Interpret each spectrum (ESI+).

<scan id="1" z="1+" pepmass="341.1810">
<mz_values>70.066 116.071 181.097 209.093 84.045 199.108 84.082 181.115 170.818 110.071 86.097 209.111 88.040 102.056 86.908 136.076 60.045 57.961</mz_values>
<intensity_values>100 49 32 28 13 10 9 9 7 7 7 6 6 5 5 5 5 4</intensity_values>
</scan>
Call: Fragments with one fitting formula: 116.071 C5H10NO2+, 110.071 C5H8N3+, 102.056 C4H8NO2+, 88.040 C3H6NO2+, 84.082 C5H10N+, 84.045 C4H6NO+. Formula: undetermined. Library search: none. Eluted at 2.5 min.

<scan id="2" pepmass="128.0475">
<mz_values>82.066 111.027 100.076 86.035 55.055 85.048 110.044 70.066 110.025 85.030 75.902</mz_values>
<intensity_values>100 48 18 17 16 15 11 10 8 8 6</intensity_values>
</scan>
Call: Formula: undetermined. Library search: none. Eluted at 3.5 min.

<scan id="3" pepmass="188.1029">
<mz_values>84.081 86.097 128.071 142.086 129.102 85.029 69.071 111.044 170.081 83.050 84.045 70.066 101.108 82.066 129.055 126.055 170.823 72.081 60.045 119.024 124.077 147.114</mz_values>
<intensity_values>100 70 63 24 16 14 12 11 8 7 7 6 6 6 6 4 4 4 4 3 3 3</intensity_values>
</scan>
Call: Likely formula C7H13N3O3 ([M+H]+, ion C7H14N3O3+). Eluted at 2.3 min.
Peak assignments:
69.071 = C5H9+
70.066 = C4H8N+
82.066 = C5H8N+
83.050 = C5H7O+
84.045 = C4H6NO+
84.081 = C5H10N+
85.029 = C4H5O2+
86.097 = C5H12N+
101.108 = C5H13N2+
111.044 = C6H7O2+
126.055 = C6H8NO2+
128.071 = C6H10NO2+
129.055 = C6H9O3+
129.102 = C6H13N2O+

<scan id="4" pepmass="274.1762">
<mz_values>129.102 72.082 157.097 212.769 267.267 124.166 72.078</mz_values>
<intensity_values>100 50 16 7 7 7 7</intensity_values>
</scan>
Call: Likely formula C12H23N3O4 ([M+H]+, ion C12H24N3O4+). A better scan would help confirm this. Eluted at 5.6 min.
Possible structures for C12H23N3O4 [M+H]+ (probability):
Val-Gly-Val, CC(C)C(N)C(=O)NCC(=O)NC(C(=O)O)C(C)C: 45%
other: 55%
Peak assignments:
72.082 = C4H10N+
129.102 = C6H13N2O+
157.097 = C7H13N2O2+

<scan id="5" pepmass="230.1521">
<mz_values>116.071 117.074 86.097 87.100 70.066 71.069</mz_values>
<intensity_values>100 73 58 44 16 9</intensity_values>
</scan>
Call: Fragments with one fitting formula: 116.071 C5H10NO2+, 86.097 C5H12N+. Often a marker: 86.097 (leucine or isoleucine immonium); isomers are possible. Formula: undetermined. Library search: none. Eluted at 6.0 min.

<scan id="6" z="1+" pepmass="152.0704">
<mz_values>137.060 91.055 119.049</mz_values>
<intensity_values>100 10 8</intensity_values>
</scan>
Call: Ion formula C8H10NO2+; adduct and structure open. Possibly formed in the source. Eluted at 2.4 min.

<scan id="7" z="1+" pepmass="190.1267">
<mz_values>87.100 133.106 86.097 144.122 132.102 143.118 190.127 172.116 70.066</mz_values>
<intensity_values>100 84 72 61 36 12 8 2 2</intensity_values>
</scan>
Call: Ion formula C8H17N2O3+; adduct and structure open. What was isolated is the M+1 isotope of that ion. Eluted at 5.0 min.

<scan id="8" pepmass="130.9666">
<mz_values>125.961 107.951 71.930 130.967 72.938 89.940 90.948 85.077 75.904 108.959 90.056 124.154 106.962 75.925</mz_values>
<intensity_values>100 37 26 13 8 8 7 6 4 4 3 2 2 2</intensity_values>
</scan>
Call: Reads as inorganic or metal-containing ion. Eluted at 5.7 min.

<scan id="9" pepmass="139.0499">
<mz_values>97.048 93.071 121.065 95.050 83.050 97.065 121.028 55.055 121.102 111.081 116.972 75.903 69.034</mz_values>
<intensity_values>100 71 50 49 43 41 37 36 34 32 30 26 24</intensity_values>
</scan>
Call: Fragments with one fitting formula: 95.050 C6H7O+, 83.050 C5H7O+. Formula: undetermined. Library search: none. Eluted at 2.0 min.

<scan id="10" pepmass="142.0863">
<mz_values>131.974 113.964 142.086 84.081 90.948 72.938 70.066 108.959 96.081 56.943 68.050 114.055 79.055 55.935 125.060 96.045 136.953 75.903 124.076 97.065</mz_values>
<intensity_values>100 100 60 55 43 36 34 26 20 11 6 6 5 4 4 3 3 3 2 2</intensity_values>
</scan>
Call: Ion formula probably C7H12NO2+. Some main peaks are unassigned, so the spectrum may be mixed. Eluted at 3.0 min.

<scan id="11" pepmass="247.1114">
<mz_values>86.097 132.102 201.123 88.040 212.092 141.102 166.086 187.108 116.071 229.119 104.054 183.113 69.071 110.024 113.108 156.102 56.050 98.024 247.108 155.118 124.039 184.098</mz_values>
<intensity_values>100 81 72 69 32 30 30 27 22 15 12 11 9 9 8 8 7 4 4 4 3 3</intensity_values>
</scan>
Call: Tentatively Methionylproline, CSCCC(N)C(=O)N1CCCC1C(=O)O or a related isomer (C10H18N2O3S, [M+H]+). A better scan would help confirm this. Eluted at 5.3 min.
Possible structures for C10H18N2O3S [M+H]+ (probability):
Methionylproline, CSCCC(N)C(=O)N1CCCC1C(=O)O: 56%
other: 44%
Peak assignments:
56.050 = C3H6N+
69.071 = C5H9+
86.097 = C5H12N+
88.040 = C3H6NO2+
104.054 = C4H10NS+
110.024 = C5H4NO2+
113.108 = C6H13N2+
116.071 = C5H10NO2+
132.102 = C6H14NO2+
141.102 = C7H13N2O+
156.102 = C8H14NO2+
166.086 = C9H12NO2+
183.113 = C9H15N2O2+
187.108 = C8H15N2O3+
201.123 = C9H17N2O3+

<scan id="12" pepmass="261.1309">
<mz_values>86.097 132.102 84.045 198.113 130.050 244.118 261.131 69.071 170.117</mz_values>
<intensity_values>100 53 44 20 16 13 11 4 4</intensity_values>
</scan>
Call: Fragments with one fitting formula: 132.102 C6H14NO2+, 86.097 C5H12N+, 84.045 C4H6NO+. Often a marker: 86.097 (leucine or isoleucine immonium), 84.045 (glutamate or glutamine fragment); isomers are possible. Formula: undetermined. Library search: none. Eluted at 6.1 min.

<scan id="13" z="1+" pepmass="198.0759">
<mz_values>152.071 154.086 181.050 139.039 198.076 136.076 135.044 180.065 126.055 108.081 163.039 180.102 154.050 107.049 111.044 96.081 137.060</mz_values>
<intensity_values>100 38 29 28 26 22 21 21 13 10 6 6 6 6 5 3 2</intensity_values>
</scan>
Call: Tentatively dopa, NC(Cc1ccc(O)c(O)c1)C(=O)O or a related isomer (C9H11NO4, [M+H]+). Class: Carboxylic acids and derivatives. Eluted at 2.4 min.
Possible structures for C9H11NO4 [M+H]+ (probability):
dopa, NC(Cc1ccc(O)c(O)c1)C(=O)O: 45%
other: 55%
Peak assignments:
107.049 = C7H7O+
108.081 = C7H10N+
111.044 = C6H7O2+
126.055 = C6H8NO2+
135.044 = C8H7O2+
136.076 = C8H10NO+
139.039 = C7H7O3+
152.071 = C8H10NO2+
154.050 = C7H8NO3+
154.086 = C8H12NO2+
163.039 = C9H7O3+
180.065 = C9H10NO3+
181.050 = C9H9O4+
198.076 = C9H12NO4+ (precursor)

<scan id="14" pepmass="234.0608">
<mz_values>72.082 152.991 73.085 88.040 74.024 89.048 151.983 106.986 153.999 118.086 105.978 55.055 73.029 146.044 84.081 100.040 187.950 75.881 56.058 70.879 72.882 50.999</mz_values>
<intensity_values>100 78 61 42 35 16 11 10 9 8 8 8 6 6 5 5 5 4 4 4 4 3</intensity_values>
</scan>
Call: Ion formula probably C8H12NO7+. The call may need more than this one scan. Eluted at 2.2 min.
Peak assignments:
55.055 = C4H7+
72.082 = C4H10N+
73.029 = C3H5O2+
74.024 = C2H4NO2+
84.081 = C5H10N+
88.040 = C3H6NO2+
100.040 = C4H6NO2+
105.978 = CNO5+
118.086 = C5H12NO2+
146.044 = C5H8NO4+
151.983 = C2H2NO7+
153.999 = C2H4NO7+

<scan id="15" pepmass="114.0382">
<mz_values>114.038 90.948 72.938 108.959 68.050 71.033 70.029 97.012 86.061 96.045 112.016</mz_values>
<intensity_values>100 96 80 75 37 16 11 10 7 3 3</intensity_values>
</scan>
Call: Precursor loses NH3 to 97.012, HNCO to 71.033. Formula: undetermined. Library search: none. Eluted at 2.4 min.

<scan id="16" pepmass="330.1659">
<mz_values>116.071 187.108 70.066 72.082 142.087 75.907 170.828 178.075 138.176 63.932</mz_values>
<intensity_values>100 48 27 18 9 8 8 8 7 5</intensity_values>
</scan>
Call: Tentatively Asp-Val-Pro, CC(C)C(NC(=O)C(N)CC(=O)O)C(=O)N1CCCC1C(=O)O or a related isomer (C14H23N3O6, [M+H]+). Class: Carboxylic acids and derivatives. Eluted at 5.2 min.
Possible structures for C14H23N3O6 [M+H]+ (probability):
Asp-Val-Pro, CC(C)C(NC(=O)C(N)CC(=O)O)C(=O)N1CCCC1C(=O)O: 66%
other: 34%
Peak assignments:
70.066 = C4H8N+
72.082 = C4H10N+
116.071 = C5H10NO2+
142.087 = C7H12NO2+
187.108 = C8H15N2O3+

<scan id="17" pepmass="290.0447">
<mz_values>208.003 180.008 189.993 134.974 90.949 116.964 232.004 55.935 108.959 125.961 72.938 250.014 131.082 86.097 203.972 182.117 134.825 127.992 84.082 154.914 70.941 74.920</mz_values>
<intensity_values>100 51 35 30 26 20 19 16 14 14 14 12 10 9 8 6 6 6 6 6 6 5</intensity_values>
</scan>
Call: Likely iron adduct ion: FeC10H18O6+. Eluted at 5.3 min.

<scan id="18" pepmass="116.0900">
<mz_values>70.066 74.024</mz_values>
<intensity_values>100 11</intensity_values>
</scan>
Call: Likely formula C5H10N2O ([M+H]+, ion C5H11N2O+). What was isolated is the M+1 isotope of that ion. Eluted at 2.0 min.

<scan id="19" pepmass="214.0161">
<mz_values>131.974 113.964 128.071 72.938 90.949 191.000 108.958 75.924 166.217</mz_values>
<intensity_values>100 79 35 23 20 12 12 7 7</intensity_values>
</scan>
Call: Reads as inorganic or metal-containing ion. Eluted at 5.2 min.

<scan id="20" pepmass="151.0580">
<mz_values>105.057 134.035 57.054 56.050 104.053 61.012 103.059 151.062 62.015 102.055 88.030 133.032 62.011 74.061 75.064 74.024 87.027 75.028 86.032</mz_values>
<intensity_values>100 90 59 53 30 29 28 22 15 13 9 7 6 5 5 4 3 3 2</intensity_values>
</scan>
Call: Fragments with one fitting formula: 74.061 C3H8NO+. Formula: undetermined. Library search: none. Eluted at 2.5 min.

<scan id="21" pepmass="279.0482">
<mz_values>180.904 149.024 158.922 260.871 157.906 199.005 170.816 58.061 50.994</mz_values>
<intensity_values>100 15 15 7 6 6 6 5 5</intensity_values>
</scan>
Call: Reads as inorganic or metal-containing ion. Eluted at 1.9 min.

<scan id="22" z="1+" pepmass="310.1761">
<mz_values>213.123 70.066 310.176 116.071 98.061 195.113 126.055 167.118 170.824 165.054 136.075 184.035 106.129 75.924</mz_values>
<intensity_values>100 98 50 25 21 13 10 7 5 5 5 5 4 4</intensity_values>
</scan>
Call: Ion formula C15H24N3O4+; adduct and structure open. Class: Polypeptides. Eluted at 3.8 min.
Peak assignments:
70.066 = C4H8N+
98.061 = C5H8NO+
116.071 = C5H10NO2+
126.055 = C6H8NO2+
167.118 = C9H15N2O+
184.035 = C6H6N3O4+
195.113 = C10H15N2O2+
310.176 = C15H24N3O4+ (precursor)

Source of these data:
Acquired on: Q Exactive
Sample: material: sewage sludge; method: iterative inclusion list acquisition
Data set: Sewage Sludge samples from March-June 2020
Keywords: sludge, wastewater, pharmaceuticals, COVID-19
